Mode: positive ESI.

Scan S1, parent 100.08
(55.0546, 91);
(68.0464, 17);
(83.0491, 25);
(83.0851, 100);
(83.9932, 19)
No annotation. RT 0.6 min.

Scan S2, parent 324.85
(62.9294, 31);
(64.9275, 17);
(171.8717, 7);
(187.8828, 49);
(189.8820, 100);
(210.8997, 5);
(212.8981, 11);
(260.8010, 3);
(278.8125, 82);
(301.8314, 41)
Likely inorganic or metal-containing ion. RT 0.6 min.

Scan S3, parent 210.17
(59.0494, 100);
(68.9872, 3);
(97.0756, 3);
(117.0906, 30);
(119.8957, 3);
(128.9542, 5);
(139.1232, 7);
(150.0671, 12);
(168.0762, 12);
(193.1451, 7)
By mass alone: 139.1232 C8H15N2+. RT 0.6 min.

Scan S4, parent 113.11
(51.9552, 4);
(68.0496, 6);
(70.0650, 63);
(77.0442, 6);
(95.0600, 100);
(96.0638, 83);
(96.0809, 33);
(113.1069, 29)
Not annotated. RT 0.7 min.

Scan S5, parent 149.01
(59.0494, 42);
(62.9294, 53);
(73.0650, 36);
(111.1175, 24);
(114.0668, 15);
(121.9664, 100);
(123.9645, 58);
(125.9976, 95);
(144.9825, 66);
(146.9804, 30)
Not annotated. RT 0.7 min.

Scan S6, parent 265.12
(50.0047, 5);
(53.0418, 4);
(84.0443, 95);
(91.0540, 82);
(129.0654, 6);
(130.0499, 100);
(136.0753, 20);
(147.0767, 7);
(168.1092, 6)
By mass alone: 147.0767 C5H11N2O3+, 130.0499 C5H8NO3+, 91.0540 C7H7+, 84.0443 C4H6NO+. RT 0.7 min.

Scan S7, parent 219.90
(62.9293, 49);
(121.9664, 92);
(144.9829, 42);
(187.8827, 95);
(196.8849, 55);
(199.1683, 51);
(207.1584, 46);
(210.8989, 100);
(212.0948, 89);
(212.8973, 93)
Likely inorganic or metal-containing ion. RT 0.8 min.

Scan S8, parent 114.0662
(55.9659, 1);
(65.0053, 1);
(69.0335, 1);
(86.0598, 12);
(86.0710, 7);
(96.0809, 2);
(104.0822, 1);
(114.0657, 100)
By mass alone: 86.0710 C3H8N3+, 86.0598 C4H8NO+, 69.0335 C4H5O+. RT 0.8 min.

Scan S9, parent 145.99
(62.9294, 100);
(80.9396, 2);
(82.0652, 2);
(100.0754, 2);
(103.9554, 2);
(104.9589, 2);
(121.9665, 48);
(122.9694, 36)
Likely inorganic or metal-containing ion. RT 0.8 min.

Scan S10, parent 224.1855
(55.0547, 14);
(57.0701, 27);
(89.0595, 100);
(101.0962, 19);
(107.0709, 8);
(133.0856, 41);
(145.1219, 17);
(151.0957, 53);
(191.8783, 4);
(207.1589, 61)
Not annotated. RT 0.8 min.

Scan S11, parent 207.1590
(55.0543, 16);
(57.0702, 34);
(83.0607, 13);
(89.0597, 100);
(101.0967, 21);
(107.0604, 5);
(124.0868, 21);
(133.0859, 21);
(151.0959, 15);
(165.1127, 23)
By mass alone: 133.0859 C6H13O3+, 124.0868 C6H10N3+, 107.0604 C6H7N2+, 89.0597 C4H9O2+, 83.0607 C4H7N2+, 57.0702 C4H9+. RT 0.8 min.

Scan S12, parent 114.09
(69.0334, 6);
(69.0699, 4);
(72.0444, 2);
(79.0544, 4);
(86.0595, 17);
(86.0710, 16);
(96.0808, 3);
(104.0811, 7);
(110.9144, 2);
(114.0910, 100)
By mass alone: 96.0808 C6H10N+, 86.0710 C3H8N3+, 72.0444 C3H6NO+, 69.0699 C5H9+, 69.0334 C4H5O+. RT 0.8 min.

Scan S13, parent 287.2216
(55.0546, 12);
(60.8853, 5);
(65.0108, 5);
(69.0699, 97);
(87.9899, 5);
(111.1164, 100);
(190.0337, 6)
By mass alone: 111.1164 C8H15+, 69.0699 C5H9+, 55.0546 C4H7+. RT 0.9 min.

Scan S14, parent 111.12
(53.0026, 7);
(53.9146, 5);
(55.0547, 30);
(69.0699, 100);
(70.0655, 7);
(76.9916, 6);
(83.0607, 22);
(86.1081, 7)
Unassigned. RT 0.9 min.

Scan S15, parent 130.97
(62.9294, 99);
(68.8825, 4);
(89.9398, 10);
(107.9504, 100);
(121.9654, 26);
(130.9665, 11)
Likely inorganic or metal-containing ion. RT 0.9 min.

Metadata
Organism or sample type: Homo sapiens
Acquired on: Q Exactive
Clinical group: resistant hypertension patients
Material: urine
Extract: chloroform/methanol/water (1:3:1)
Smoking: Smoker
Method: pHILIC, Q Exactive, positive mode MS/MS
Study: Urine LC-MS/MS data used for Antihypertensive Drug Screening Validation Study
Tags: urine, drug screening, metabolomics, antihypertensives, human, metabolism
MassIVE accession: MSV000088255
